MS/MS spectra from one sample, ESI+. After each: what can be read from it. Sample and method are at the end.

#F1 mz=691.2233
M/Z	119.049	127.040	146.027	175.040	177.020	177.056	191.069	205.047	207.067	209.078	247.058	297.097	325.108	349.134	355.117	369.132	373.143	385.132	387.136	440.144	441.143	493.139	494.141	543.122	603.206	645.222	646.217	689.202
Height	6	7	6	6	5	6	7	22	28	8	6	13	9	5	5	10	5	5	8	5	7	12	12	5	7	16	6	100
Best ion formula, uncertain: C31H40NaO16+. This scan alone may not settle the call. Retention time: 179 s.

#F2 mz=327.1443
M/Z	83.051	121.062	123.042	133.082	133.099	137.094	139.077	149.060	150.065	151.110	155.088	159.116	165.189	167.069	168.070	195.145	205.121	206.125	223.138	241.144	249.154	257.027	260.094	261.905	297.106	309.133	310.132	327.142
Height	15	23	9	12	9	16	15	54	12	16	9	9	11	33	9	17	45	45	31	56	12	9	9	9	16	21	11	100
Neutral losses: H2O to 309.133, C3H2O3 to 241.144. No formula scored well. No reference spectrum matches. Retention time: 180 s.

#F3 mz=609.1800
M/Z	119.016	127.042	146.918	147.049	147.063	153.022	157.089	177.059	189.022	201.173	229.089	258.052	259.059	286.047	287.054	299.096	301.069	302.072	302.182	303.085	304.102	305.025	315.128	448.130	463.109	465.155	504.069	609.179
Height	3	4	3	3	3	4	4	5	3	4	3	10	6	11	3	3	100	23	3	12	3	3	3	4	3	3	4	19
Composition C28H33O15+; not identified further. Retention time: 181 s.

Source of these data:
Organism or sample type: Citrus sinensis
Mass spectrometer: maXis 4G
Preparation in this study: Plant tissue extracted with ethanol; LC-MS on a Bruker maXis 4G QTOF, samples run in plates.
Sample: hlb disease rating: 4; strain: Ruby Red; genotype: rootstock: 897 (Cleo x Flying Dragon Trifoliate); health: Sick; material: Leaf
Dataset: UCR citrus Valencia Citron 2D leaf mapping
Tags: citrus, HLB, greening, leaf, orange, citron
